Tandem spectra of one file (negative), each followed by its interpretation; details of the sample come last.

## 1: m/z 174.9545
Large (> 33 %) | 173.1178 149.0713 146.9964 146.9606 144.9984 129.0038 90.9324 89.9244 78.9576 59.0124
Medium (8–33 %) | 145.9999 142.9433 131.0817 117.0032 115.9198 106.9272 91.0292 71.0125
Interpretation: Reads as inorganic or metal-containing ion. This scan alone may not settle the call. Confidence 0.78. The spectrum may be mixed. RT 2.2 min. Collision energy 24.

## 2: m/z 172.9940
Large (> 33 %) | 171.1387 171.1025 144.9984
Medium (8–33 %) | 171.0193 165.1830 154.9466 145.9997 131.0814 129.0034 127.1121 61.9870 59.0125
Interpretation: Precursor loses CO to 144.9984. Formula: undetermined. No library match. The spectrum may be mixed. RT 2.2 min. Collision energy 24.

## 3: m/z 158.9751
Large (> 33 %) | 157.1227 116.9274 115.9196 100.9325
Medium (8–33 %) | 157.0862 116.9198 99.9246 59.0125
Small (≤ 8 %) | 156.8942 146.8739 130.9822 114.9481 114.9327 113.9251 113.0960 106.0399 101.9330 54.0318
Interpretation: Reads as inorganic or metal-containing ion. Confidence 0.80. The spectrum may be mixed. RT 2.2 min. Collision energy 24.

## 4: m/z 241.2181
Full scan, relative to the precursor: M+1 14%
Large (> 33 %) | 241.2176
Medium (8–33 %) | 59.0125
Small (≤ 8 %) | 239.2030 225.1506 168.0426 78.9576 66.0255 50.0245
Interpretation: Ion C15H29O2-, likely [M-H]- of C15H30O2; structure open. RT 2.2 min. Collision energy 24.

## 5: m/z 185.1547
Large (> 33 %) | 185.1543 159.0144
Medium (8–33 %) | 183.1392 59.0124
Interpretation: Ion formula probably C11H21O2-. This scan alone may not settle the call. The spectrum may be mixed. RT 2.3 min. Collision energy 24.

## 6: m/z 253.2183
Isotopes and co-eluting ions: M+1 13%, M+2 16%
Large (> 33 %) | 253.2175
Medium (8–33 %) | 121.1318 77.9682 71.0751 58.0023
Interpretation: Ion formula probably C16H29O2-. RT 2.3 min. Collision energy 24.

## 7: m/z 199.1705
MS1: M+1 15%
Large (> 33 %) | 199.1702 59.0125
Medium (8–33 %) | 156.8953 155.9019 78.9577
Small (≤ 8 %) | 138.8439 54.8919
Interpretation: Ion formula probably C12H23O2-. This scan alone may not settle the call. RT 2.3 min. Collision energy 24.

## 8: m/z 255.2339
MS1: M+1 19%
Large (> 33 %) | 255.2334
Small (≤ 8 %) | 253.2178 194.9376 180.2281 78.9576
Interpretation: Ion formula probably C16H31O2-. RT 2.3 min. Collision energy 24.

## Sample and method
Sample origin: Homo sapiens
MS platform: Thermo Q Exactive Orbitrap
Strain: THP1
Genotype: IFITM3 overexpression
Material: cultured cells
Sample metadata: group: THP1 Oe-IFITM3; chromatography: Reversed phase; ACQUITY UPLC HSS T3 (150 x 2.1mm,1.8um)
Project: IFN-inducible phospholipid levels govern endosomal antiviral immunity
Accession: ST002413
